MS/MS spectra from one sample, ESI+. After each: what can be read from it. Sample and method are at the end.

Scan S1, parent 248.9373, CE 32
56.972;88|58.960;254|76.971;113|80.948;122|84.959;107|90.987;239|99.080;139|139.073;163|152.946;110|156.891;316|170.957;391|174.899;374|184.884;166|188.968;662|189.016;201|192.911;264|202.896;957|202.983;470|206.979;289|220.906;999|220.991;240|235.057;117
Reads as inorganic or metal-containing ion. The spectrum may be mixed. It comes off at 705 s.

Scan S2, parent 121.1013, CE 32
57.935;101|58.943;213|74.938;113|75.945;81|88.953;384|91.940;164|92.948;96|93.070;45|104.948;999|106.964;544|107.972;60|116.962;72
Reads as inorganic or metal-containing ion. The spectrum may be mixed. It comes off at 692 s.

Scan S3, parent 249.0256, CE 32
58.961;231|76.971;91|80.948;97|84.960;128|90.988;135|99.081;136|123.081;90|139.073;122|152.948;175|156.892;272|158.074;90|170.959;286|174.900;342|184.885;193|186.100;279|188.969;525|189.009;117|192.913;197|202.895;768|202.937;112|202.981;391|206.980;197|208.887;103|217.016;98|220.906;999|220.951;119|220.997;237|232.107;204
Reads as inorganic or metal-containing ion. The spectrum may be mixed. It comes off at 710 s.

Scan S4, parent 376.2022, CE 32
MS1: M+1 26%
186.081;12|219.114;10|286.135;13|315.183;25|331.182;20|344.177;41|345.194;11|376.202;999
Neutral losses: CH4O to 344.177, CH3NO to 331.182. It comes off at 694 s.

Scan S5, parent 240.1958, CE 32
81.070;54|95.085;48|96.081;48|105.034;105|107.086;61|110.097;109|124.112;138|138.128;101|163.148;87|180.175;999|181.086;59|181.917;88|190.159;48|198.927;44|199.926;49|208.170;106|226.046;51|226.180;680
C14H26NO2+; most likely C14H25NO2 as [M+H]+. No structure assigned. The spectrum may be mixed. It comes off at 704 s.
Assigned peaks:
- 81.070: C6H9+
- 95.085: C7H11+
- 96.081: C6H10N+
- 105.034: C7H5O+
- 107.086: C8H11+
- 110.097: C7H12N+
- 124.112: C8H14N+
- 138.128: C9H16N+
- 163.148: C12H19+ loss of C2H7NO2
- 180.175: C12H22N+ loss of C2H4O2
- 190.159: C13H20N+ loss of CH6O2
- 208.170: C13H22NO+ loss of CH4O
- 226.180: C13H24NO2+ loss of CH2

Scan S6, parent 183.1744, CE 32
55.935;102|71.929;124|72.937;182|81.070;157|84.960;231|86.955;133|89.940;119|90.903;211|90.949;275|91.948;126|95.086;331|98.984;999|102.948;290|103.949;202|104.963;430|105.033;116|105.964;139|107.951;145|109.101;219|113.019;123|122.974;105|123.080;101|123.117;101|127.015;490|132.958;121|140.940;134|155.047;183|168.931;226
C12H23O+; most likely C12H22O as [M+H]+. No structure assigned. Some main peaks are unassigned, so the spectrum may be mixed. The spectrum may be mixed. It comes off at 716 s.

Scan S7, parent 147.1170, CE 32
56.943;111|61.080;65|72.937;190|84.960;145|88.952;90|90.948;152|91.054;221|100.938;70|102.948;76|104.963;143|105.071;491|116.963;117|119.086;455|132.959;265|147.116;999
Tentative composition C11H15+. The spectrum may be mixed. It comes off at 691 s.

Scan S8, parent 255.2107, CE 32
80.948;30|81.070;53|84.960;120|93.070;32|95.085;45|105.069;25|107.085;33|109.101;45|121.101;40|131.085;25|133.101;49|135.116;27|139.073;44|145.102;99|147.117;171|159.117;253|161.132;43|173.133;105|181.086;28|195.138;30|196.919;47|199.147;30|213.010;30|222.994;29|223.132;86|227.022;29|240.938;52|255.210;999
C19H27+; most likely C19H30O2 as [M+H-2H2O]+. No structure assigned. The spectrum may be mixed. It comes off at 711 s.
Assigned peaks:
- 81.070: C6H9+
- 93.070: C7H9+
- 95.085: C7H11+
- 105.069: C8H9+
- 107.085: C8H11+
- 109.101: C8H13+
- 121.101: C9H13+
- 131.085: C10H11+
- 133.101: C10H13+
- 135.116: C10H15+
- 145.102: C11H13+
- 147.117: C11H15+
- 159.117: C12H15+ loss of C7H12
- 161.132: C12H17+ loss of C7H10
- 173.133: C13H17+ loss of C6H10
- 199.147: C15H19+ loss of C4H8
- 255.210: C19H27+ precursor
Chance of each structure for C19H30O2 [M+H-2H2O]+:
- CC12CCC3C(CCC4CC(O)CCC43C)C1=CCC2O (0.12)
- not listed (0.88)

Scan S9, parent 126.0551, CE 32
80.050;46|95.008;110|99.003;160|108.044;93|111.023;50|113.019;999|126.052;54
Tentative composition C6H8NO2+. Some main peaks are unassigned, so the spectrum may be mixed. The spectrum may be mixed. It comes off at 695 s.

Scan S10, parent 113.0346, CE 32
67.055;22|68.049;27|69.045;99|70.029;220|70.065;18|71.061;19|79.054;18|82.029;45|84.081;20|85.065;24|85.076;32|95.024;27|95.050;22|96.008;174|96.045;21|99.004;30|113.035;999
Tentatively Uracil, O=c1cc[nH]c(=O)[nH]1 (C4H4N2O2, [M+H]+). The spectrum may be mixed. It comes off at 689 s.
Assigned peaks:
- 69.045: C3H5N2+ loss of CO2
- 70.029: C3H4NO+ loss of HNCO
- 95.024: C4H3N2O+ loss of H2O
- 96.008: C4H2NO2+ loss of NH3
- 113.035: C4H5N2O2+ precursor
Chance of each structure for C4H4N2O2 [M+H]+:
- Uracil, O=c1cc[nH]c(=O)[nH]1 (0.64)
- not listed (0.36)

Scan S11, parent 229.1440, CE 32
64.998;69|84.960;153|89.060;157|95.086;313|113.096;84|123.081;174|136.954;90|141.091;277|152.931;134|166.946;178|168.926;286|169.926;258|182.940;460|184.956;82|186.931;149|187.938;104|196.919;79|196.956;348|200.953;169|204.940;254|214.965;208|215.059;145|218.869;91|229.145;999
By mass alone: 141.091 C8H13O2+, 123.081 C8H11O+, 113.096 C7H13O+, 95.086 C7H11+, 89.060 C4H9O2+. Often a marker: 89.060 (polyethylene glycol unit); isomers are possible. The spectrum may be mixed. It comes off at 694 s.

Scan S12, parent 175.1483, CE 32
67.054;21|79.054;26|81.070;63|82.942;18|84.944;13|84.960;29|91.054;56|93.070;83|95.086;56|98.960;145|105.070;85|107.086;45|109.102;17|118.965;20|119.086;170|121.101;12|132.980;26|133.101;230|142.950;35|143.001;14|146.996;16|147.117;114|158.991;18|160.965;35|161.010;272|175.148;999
Composition C13H19+; not identified further. A better scan would help confirm this. The spectrum may be mixed. It comes off at 712 s.
Assigned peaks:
- 67.054: C5H7+
- 79.054: C6H7+ loss of C7H12
- 81.070: C6H9+ loss of C7H10
- 91.054: C7H7+ loss of C6H12
- 93.070: C7H9+ loss of C6H10
- 95.086: C7H11+ loss of C6H8
- 105.070: C8H9+ loss of C5H10
- 107.086: C8H11+ loss of C5H8
- 109.102: C8H13+ loss of C5H6
- 119.086: C9H11+ loss of C4H8
- 121.101: C9H13+ loss of C4H6
- 133.101: C10H13+ loss of C3H6
- 147.117: C11H15+ loss of C2H4
- 175.148: C13H19+ precursor

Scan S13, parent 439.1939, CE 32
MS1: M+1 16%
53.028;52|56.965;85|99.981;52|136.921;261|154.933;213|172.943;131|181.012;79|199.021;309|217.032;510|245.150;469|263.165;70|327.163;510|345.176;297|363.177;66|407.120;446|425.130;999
Tentative composition C20H32NaO9+. This spectrum alone may not be enough to confirm it. Some main peaks are unassigned, so the spectrum may be mixed. It comes off at 696 s.

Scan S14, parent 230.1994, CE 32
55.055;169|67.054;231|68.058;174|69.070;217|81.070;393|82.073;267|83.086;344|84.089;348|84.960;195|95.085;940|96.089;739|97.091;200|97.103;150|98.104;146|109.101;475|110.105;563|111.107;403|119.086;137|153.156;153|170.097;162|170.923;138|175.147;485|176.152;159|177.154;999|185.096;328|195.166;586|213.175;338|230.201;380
Unknown. The spectrum may be mixed. It comes off at 714 s.

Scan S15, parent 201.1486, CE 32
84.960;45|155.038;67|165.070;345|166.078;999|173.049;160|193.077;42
Composition C11H21O3+; not identified further. Another ion of the same compound would help confirm this. Some main peaks are unassigned, so the spectrum may be mixed. The spectrum may be mixed. It comes off at 691 s.

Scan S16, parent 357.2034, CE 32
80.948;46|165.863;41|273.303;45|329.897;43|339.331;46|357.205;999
Tentative composition C20H30NaO4+. Another ion of the same compound would help confirm this. It comes off at 692 s.

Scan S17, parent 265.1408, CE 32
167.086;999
Ranked ion formulas (unconfirmed): C13H22NaO4+ (score 0.08, explains 58%). The spectrum may be mixed. It comes off at 710 s.

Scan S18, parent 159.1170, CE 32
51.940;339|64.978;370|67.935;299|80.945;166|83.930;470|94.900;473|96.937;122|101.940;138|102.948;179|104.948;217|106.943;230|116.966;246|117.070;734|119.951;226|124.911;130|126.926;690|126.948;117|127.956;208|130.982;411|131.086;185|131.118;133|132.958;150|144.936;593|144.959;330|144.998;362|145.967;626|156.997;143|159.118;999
Composition C12H15+; not identified further. Possibly formed in the source. Some main peaks are unassigned, so the spectrum may be mixed. The spectrum may be mixed. It comes off at 693 s.

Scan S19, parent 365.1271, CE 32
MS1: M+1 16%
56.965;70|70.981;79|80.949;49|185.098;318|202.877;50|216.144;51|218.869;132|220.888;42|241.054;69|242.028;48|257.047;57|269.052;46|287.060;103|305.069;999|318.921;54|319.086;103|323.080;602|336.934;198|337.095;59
Neutral losses: C3H6 to 323.080, C2H6O to 319.086. It comes off at 710 s.

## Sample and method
Organism: Homo sapiens
MS platform: Thermo Q Exactive HF-X Orbitrap
Run details: run type: standard; material: NIST SRM 1950 blood plasma; chromatography: Reversed phase; Acquity UPLC HSS T3 C18 (100 x 2.1mm, 1.8um)
Data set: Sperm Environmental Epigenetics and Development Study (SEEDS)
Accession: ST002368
